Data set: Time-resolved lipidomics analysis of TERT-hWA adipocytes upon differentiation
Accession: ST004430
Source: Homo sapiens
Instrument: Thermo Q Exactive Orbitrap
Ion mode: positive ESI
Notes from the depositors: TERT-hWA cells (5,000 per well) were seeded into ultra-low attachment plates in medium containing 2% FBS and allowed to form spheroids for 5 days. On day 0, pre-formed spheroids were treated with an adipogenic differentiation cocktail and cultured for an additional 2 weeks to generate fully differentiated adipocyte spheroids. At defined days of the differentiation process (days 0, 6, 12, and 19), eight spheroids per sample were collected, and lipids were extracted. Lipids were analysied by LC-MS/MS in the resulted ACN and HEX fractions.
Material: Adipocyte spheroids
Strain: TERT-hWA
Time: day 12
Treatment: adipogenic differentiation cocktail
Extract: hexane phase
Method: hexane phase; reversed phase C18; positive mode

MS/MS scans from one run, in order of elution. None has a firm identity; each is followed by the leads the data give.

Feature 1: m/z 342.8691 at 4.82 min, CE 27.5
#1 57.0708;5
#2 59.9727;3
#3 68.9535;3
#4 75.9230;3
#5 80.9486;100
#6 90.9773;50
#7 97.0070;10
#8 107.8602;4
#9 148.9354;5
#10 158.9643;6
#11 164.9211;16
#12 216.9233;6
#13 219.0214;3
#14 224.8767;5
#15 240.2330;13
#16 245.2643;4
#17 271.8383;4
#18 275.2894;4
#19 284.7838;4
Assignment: Reads as inorganic or metal-containing ion. Confidence 0.80.

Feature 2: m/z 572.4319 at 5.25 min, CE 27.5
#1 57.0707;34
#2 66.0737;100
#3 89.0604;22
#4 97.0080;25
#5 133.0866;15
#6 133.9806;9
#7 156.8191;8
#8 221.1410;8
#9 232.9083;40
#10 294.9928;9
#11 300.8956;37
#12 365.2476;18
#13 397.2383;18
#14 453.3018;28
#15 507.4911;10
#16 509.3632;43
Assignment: Likely formula C35H54O5 ([M+NH4]+, ion C35H58NO5+). Much of the strong signal is not assigned to this ion.

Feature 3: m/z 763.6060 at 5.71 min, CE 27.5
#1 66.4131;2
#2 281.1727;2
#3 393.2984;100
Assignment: Ion formula C44H84NaO8+; adduct and structure open. Confidence 0.98.
Peak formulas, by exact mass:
  393.2984: C22H42NaO4+

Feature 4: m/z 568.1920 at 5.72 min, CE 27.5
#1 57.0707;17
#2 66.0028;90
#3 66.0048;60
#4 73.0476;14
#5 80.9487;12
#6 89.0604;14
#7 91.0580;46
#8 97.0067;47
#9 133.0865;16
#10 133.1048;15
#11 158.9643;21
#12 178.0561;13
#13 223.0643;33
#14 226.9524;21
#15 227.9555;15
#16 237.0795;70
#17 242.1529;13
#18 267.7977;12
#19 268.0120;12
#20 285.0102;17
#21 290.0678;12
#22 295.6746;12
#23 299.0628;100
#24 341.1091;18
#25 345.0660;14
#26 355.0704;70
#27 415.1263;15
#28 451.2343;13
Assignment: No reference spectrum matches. No confident formula. Low-mass fragments fit 133.0865 C6H13O3+, 89.0604 C4H9O2+, 57.0707 C4H9+. Possible markers: 133.0865 (polyethylene glycol unit).

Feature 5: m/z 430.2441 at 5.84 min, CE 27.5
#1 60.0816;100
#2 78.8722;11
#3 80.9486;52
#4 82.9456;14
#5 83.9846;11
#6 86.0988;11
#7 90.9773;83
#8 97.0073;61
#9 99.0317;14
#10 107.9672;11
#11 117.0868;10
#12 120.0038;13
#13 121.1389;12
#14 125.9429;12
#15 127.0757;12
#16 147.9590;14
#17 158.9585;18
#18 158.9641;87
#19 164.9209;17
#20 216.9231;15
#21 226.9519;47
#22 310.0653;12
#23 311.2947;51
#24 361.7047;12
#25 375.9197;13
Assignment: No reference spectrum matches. No confident formula. Low-mass fragments fit 127.0757 C7H11O2+, 60.0816 C3H10N+.

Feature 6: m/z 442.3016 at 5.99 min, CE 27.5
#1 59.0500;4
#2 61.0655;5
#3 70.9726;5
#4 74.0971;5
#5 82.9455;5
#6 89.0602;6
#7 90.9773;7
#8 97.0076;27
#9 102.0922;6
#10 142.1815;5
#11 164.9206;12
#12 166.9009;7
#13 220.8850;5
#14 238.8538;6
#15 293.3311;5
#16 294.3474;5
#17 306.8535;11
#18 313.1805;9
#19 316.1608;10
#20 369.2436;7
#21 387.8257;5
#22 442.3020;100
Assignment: Ion formula C26H42NaO4+; adduct and structure open. What was isolated is the M+1 isotope of that ion.

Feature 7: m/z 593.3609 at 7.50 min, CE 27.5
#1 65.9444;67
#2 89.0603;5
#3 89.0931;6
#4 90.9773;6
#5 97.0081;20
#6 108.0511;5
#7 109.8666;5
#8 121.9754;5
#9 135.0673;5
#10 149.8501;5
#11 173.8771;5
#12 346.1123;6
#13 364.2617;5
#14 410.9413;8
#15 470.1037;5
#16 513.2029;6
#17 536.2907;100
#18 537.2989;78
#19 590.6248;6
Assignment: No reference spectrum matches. No confident formula. Precursor loses C4H8 to 537.2989. Low-mass fragments fit 135.0673 C6H7N4+, 89.0603 C4H9O2+.

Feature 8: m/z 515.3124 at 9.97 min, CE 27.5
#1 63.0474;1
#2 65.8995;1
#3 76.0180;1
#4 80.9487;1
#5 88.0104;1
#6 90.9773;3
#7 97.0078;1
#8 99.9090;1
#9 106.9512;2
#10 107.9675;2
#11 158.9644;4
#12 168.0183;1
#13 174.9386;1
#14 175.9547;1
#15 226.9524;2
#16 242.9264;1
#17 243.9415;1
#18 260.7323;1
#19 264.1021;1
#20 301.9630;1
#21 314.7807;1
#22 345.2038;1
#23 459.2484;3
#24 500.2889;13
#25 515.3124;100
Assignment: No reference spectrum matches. No confident formula.
